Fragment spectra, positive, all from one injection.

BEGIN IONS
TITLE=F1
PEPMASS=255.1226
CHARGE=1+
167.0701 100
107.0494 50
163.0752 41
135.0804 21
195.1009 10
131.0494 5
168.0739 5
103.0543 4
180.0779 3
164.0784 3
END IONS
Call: Low-mass fragments fit 107.0494 C7H7O+. Eluted at 3.2 min.

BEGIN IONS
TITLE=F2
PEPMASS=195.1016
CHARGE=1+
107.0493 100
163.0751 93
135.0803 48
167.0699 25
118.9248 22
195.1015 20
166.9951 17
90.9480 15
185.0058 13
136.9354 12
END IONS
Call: Low-mass fragments fit 107.0493 C7H7O+. Eluted at 3.2 min.

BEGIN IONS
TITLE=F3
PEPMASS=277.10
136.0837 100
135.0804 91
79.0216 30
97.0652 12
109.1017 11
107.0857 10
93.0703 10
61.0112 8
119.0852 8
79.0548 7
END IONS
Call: Low-mass fragments fit 119.0852 C9H11+, 109.1017 C8H13+, 107.0857 C8H11+, 97.0652 C6H9O+, 93.0703 C7H9+, 79.0548 C6H7+. Eluted at 3.2 min.

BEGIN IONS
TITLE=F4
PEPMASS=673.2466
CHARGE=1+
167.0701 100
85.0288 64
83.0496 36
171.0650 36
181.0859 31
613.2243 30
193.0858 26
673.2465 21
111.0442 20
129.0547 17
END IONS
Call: Low-mass fragments fit 129.0547 C6H9O3+, 111.0442 C6H7O2+, 85.0288 C4H5O2+, 83.0496 C5H7O+. Eluted at 3.2 min.

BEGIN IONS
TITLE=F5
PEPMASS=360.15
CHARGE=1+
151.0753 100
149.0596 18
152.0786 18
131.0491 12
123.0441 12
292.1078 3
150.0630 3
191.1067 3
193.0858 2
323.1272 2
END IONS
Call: Low-mass fragments fit 123.0441 C7H7O2+. Eluted at 3.2 min.

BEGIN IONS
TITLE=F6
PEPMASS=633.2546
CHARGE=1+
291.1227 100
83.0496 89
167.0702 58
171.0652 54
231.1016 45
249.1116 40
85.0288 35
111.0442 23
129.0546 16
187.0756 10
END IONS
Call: Low-mass fragments fit 111.0442 C6H7O2+, 85.0288 C4H5O2+, 83.0496 C5H7O+. Eluted at 3.2 min.

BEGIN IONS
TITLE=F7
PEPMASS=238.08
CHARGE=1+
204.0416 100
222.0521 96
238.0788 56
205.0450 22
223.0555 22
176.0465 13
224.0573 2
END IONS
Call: C12H13O5+; most likely C12H12O5 as [M+H]+. No structure assigned. The selected precursor is its M+1 isotope peak. Eluted at 3.3 min.

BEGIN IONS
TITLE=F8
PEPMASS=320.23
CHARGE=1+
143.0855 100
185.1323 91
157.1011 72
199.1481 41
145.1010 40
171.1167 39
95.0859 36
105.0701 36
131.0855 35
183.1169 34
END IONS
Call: Ion formula C20H31O3+; adduct and structure open. The selected precursor is its M+1 isotope peak. Eluted at 3.3 min.

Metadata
Species: Euphorbiaceae
Acquired on: Q-Exactive Plus
Study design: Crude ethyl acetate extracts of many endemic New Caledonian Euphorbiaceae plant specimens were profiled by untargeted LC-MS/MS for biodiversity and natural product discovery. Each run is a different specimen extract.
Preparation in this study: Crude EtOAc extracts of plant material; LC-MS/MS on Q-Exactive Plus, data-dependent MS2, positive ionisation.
Material: plant crude extract
Method: Q-Exactive Plus, ddMS2, positive mode
Setting: New Caledonia
Extract: ethyl acetate
Title: New Caledonian Euphorbiaceae part2
Accession: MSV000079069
